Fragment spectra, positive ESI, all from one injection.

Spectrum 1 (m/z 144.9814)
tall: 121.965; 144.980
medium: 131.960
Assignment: Reads as inorganic or metal-containing ion. tR 773 s.

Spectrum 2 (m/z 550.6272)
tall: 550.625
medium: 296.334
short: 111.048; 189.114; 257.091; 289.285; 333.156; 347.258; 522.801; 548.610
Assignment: Tentative composition C38H80N+. tR 769 s.

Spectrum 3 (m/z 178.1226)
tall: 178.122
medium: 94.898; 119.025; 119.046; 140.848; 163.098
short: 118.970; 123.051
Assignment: The ion is C11H16NO+. A better scan would help confirm this. tR 773 s.

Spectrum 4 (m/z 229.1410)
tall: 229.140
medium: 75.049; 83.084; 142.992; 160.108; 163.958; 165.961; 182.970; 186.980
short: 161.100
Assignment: Precursor loses C6H10O4 to 83.084. tR 772 s.

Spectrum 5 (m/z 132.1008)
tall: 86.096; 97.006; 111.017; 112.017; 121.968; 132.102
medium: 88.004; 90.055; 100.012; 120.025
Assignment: Likely formula C6H13NO2 ([M+H]+, ion C6H14NO2+). Much of the strong signal is not assigned to this ion. tR 770 s.

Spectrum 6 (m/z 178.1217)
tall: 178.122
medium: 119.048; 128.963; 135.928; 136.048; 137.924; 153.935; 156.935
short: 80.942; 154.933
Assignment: The ion is C11H16NO+. A better scan would help confirm this. tR 774 s.

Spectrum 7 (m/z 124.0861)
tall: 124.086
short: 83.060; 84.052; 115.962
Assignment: Tentative composition C6H10N3+. A better scan would help confirm this. tR 773 s.

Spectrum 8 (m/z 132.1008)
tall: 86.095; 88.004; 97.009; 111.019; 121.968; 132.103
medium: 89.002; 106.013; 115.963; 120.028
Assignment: The ion is C6H14NO2+. Much of the strong signal is not assigned to this ion. tR 769 s.

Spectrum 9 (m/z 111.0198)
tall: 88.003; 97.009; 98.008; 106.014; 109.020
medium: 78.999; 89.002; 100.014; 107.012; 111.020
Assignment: Tentative composition C2H8O3P+. A better scan would help confirm this. Much of the strong signal is not assigned to this ion. tR 776 s.

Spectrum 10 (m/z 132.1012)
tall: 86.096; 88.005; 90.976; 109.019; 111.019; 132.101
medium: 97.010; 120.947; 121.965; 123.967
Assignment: Likely formula C6H13NO2 ([M+H]+, ion C6H14NO2+). Much of the strong signal is not assigned to this ion. tR 775 s.

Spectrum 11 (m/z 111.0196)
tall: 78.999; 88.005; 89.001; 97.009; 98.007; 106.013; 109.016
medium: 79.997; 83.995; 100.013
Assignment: Tentative composition C2H8O3P+. A better scan would help confirm this. Much of the strong signal is not assigned to this ion. tR 772 s.

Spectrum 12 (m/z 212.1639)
tall: 130.085 [C6H12NO2+ (loss of C6H10)]; 212.162 [C12H22NO2+ (precursor)]
medium: 80.947; 85.051; 114.056 [C5H8NO2+ (loss of C7H14)]; 123.116 [C9H15+ (loss of C3H7NO2)]
Assignment: Likely formula C12H21NO2 ([M+H]+, ion C12H22NO2+). tR 768 s.

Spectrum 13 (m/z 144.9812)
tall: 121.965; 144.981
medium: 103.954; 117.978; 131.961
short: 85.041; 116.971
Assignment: Reads as inorganic or metal-containing ion. tR 774 s.

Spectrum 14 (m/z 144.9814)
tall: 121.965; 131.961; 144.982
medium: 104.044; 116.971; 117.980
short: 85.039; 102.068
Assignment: Reads as inorganic or metal-containing ion. A better scan would help confirm this. tR 770 s.

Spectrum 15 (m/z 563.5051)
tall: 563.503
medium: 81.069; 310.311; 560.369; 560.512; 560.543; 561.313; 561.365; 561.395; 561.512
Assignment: Unknown. tR 767 s.

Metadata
MS platform: maXis
Sample: run type: blank
Project: CalTech murine model autism study
